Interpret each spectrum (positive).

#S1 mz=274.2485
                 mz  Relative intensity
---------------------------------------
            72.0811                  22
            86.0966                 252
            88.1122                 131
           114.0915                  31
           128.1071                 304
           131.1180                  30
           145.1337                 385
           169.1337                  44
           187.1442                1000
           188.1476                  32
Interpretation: Tentative formulas, best first: C14H32N3O2+ (89% of fragment height). The first would be C14H31N3O2 as [M+H]+. If C14H32N3O2+: fragment formulas: 187.1442 C9H19N2O2+, 145.1337 C7H17N2O+, 128.1071 C7H14NO+, 88.1122 C5H14N+, 86.0966 C5H12N+. Retention 0.6 min.

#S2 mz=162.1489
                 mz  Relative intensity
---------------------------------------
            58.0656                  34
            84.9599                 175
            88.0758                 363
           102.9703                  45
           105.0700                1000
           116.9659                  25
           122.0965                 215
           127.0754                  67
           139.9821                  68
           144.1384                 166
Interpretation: Ion C8H20NO2+, likely [M+H]+ of C8H19NO2; structure open. Much of the strong signal is not assigned to this ion. Retention 0.7 min.

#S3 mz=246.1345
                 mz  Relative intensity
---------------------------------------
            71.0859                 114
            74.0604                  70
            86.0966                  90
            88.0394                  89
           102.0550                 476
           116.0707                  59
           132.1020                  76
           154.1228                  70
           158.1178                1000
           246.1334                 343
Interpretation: Tentative composition C11H20NO5+. Likely class: Carboxylic acids and derivatives. Confidence 0.70. Retention 0.8 min.
Peaks: 246.1334 C11H20NO5+ precursor; 158.1178 C8H16NO2+ loss of C3H4O3; 154.1228 C9H16NO+ loss of C2H4O4; 132.1020 C6H14NO2+; 116.0707 C5H10NO2+; 102.0550 C4H8NO2+; 88.0394 C3H6NO2+; 86.0966 C5H12N+; 74.0604 C3H8NO+; 71.0859 C5H11+

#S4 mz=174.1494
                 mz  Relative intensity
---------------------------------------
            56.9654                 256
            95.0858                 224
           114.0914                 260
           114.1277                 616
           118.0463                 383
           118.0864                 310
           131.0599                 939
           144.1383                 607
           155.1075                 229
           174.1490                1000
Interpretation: Ion C9H20NO2+, likely [M+H]+ of C9H19NO2; structure open. Confidence 0.75. Retention 0.8 min.
Peaks: 174.1490 C9H20NO2+ precursor; 144.1383 C8H18NO+ loss of CH2O; 118.0864 C5H12NO2+ loss of C4H8; 114.1277 C7H16N+ loss of C2H4O2; 114.0914 C6H12NO+ loss of C3H8O; 95.0858 C7H11+ loss of C2H9NO2

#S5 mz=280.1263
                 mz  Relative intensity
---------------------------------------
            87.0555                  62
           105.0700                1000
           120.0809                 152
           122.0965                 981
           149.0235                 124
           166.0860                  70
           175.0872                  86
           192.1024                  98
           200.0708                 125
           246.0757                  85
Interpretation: Small ions: 122.0965 C8H12N+, 120.0809 C8H10N+, 87.0555 C3H7N2O+. Retention 1.0 min.

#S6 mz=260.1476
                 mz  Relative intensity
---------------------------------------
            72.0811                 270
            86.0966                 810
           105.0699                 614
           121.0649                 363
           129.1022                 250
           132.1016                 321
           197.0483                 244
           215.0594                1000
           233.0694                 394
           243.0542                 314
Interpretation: Small ions: 105.0699 C8H9+, 86.0966 C5H12N+, 72.0811 C4H10N+. Retention 1.1 min.

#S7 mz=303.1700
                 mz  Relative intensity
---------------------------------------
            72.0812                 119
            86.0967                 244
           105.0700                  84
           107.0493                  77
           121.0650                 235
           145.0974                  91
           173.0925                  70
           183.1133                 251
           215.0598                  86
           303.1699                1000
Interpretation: Tentative composition C17H23N2O3+. Confidence 0.83. Retention 1.2 min.
Peaks: 303.1699 C17H23N2O3+ precursor; 183.1133 C9H15N2O2+; 173.0925 C7H13N2O3+; 145.0974 C6H13N2O2+; 121.0650 C8H9O+; 107.0493 C7H7O+; 105.0700 C8H9+; 86.0967 C5H12N+; 72.0812 C4H10N+

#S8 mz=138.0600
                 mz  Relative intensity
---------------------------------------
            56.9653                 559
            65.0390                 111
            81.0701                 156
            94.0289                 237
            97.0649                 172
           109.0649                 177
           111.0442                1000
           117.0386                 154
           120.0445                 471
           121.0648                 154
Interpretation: Not annotated. Retention 1.2 min.

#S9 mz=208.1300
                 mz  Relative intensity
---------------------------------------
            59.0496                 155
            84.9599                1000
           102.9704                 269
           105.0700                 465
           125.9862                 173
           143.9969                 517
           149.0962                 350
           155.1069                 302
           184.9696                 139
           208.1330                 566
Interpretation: Small ions: 155.1069 C9H15O2+, 59.0496 C3H7O+. Retention 1.4 min.

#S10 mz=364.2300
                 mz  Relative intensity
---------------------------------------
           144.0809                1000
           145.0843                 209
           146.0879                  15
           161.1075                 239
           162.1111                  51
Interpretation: Small ions: 161.1075 C10H13N2+, 144.0809 C10H10N+. Retention 1.4 min.

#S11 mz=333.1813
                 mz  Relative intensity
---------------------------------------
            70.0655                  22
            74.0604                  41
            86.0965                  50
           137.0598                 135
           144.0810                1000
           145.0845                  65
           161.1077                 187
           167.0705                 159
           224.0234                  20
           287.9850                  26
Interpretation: Tentative composition C18H25N2O4+. Confidence 0.65. Retention 1.4 min.
Peaks: 167.0705 C9H11O3+; 161.1077 C10H13N2+; 144.0810 C10H10N+; 137.0598 C8H9O2+; 86.0965 C5H12N+; 74.0604 C3H8NO+

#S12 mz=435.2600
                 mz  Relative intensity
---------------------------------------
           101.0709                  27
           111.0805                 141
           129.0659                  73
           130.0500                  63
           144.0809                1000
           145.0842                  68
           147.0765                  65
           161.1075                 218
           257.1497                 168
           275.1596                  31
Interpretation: Tentative formulas, best first: C22H35N4O5+ (100% of fragment height). Small ions: 161.1075 C10H13N2+, 147.0765 C5H11N2O3+, 144.0809 C10H10N+, 130.0500 C5H8NO3+, 129.0659 C5H9N2O2+, 111.0805 C7H11O+. Retention 1.5 min.

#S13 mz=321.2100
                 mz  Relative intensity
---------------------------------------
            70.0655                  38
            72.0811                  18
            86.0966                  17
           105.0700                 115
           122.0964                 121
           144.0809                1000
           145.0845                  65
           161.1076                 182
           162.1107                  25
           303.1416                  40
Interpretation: Small ions: 161.1076 C10H13N2+, 144.0809 C10H10N+, 122.0964 C8H12N+, 105.0700 C8H9+. Retention 1.5 min.

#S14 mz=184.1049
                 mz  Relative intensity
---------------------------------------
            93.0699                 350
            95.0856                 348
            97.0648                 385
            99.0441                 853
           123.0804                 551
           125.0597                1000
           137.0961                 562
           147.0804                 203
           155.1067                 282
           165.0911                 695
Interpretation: Ion C10H15O3+, likely [M+H]+ of C10H14O3; structure open. The selected precursor is its M+1 isotope peak. Confidence 0.89. Retention 1.5 min.

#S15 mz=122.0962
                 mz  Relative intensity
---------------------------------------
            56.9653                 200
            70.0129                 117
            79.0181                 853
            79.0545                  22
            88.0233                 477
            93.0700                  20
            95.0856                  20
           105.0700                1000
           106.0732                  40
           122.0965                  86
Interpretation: Ion formula C8H12N+; adduct and structure open. Much of the strong signal is not assigned to this ion. Retention 1.5 min.

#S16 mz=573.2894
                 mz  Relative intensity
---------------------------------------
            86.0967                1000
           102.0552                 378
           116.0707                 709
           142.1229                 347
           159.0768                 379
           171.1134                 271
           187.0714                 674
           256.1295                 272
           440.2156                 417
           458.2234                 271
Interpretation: Small ions: 159.0768 C6H11N2O3+, 142.1229 C8H16NO+, 116.0707 C5H10NO2+, 102.0552 C4H8NO2+, 86.0967 C5H12N+. Retention 1.6 min.

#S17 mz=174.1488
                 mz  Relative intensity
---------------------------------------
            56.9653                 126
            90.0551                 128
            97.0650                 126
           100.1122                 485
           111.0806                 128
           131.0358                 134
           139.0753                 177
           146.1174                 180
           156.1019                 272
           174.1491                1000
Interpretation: Ion C9H20NO2+, likely [M+H]+ of C9H19NO2; structure open. Confidence 0.78. Retention 1.6 min.
Peaks: 174.1491 C9H20NO2+ precursor; 146.1174 C7H16NO2+ loss of C2H4; 111.0806 C7H11O+ loss of C2H9NO; 100.1122 C6H14N+ loss of C3H6O2; 97.0650 C6H9O+ loss of C3H11NO; 90.0551 C3H8NO2+ loss of C6H12

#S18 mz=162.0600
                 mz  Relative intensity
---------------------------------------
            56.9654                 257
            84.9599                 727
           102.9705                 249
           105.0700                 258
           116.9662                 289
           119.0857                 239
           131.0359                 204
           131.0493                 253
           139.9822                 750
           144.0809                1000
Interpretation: No confident match or formula. Retention 2.0 min.

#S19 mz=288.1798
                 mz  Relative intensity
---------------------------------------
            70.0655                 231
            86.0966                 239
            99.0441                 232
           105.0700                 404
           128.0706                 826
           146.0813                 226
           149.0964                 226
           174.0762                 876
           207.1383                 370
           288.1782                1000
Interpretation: Tentative composition C14H26NO5+. Confidence 0.66. Retention 2.2 min.
Peaks: 288.1782 C14H26NO5+ precursor; 207.1383 C13H19O2+ loss of CH7NO3; 174.0762 C7H12NO4+; 149.0964 C10H13O+; 146.0813 C6H12NO3+; 128.0706 C6H10NO2+; 105.0700 C8H9+; 99.0441 C5H7O2+; 86.0966 C5H12N+; 70.0655 C4H8N+

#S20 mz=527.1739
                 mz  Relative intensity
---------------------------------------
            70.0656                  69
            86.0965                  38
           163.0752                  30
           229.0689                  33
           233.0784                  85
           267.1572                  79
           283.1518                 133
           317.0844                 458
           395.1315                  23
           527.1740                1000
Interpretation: Small ions: 86.0965 C5H12N+, 70.0656 C4H8N+. Retention 2.2 min.

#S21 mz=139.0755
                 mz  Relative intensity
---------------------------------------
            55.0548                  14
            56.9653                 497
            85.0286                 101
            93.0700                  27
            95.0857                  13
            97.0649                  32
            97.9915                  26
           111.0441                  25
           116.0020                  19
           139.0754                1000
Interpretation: Ion formula C8H11O2+; adduct and structure open. Retention 2.9 min.

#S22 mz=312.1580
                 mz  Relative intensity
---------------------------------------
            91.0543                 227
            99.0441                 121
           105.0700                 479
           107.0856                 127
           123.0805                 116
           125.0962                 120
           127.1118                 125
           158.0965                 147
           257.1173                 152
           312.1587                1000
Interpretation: Small ions: 158.0965 C11H12N+, 127.1118 C8H15O+, 107.0856 C8H11+, 105.0700 C8H9+, 99.0441 C5H7O2+, 91.0543 C7H7+. Retention 3.0 min.

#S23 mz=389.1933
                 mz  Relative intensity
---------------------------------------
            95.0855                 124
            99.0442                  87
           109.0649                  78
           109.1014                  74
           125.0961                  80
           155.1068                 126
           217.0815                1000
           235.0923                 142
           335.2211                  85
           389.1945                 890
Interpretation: Tentative composition C20H30NaO6+. This ion alone may not settle the call. Retention 3.4 min.

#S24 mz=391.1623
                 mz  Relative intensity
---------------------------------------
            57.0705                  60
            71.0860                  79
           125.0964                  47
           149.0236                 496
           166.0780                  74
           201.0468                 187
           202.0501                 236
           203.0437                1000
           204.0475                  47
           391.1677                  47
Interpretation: Small ions: 71.0860 C5H11+, 57.0705 C4H9+. Retention 3.8 min.

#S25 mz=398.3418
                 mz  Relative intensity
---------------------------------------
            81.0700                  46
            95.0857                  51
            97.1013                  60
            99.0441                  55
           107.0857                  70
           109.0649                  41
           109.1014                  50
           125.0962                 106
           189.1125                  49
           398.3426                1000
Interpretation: Tentative composition C27H44NO+. This ion alone may not settle the call. Confidence 0.74. Retention 4.0 min.
Peaks: 398.3426 C27H44NO+ precursor; 109.1014 C8H13+; 109.0649 C7H9O+; 107.0857 C8H11+; 97.1013 C7H13+; 95.0857 C7H11+; 81.0700 C6H9+

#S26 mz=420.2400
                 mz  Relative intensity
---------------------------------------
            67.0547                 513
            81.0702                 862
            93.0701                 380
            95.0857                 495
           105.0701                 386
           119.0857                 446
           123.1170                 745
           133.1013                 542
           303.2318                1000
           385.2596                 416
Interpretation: Tentative formulas, best first: C23H34NO6+ (95% of fragment height). Small ions: 123.1170 C9H15+, 119.0857 C9H11+, 105.0701 C8H9+, 95.0857 C7H11+, 93.0701 C7H9+, 81.0702 C6H9+, 67.0547 C5H7+. Retention 4.2 min.

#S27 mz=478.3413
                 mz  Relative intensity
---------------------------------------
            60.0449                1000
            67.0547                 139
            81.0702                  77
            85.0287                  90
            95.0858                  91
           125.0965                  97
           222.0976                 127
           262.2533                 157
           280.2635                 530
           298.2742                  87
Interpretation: Small ions: 95.0858 C7H11+, 85.0287 C4H5O2+, 81.0702 C6H9+, 67.0547 C5H7+, 60.0449 C2H6NO+. Retention 4.3 min.

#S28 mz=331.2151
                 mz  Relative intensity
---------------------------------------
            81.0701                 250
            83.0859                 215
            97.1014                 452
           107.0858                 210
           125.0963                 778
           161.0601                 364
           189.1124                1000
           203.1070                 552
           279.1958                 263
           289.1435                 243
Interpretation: Small ions: 107.0858 C8H11+, 97.1014 C7H13+, 83.0859 C6H11+, 81.0701 C6H9+. Retention 4.4 min.

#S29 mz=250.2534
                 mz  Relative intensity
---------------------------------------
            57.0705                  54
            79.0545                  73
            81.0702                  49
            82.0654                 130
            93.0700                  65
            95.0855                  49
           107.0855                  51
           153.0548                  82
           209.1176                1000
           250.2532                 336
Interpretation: Tentative composition C17H32N+. Possibly formed in the source. Much of the strong signal is not assigned to this ion. Retention 4.6 min.

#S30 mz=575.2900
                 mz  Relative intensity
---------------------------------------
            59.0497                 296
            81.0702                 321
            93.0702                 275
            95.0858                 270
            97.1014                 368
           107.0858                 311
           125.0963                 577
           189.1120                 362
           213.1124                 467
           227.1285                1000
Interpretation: Tentative formulas, best first: C24H47O15+ (96% of fragment height). Small ions: 107.0858 C8H11+, 97.1014 C7H13+, 95.0858 C7H11+, 93.0702 C7H9+, 81.0702 C6H9+, 59.0497 C3H7O+. Retention 4.6 min.

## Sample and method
Species: Homo sapiens
Acquired on: Q Exactive
Run details: material: vagina; extract: ethanol-water (9:1); clinical group: healthy; method: C18 positive ESI, Q Exactive
Study: Amerindians UrbanizationGradient
Keywords: feces, urine, skin, urban
Accession: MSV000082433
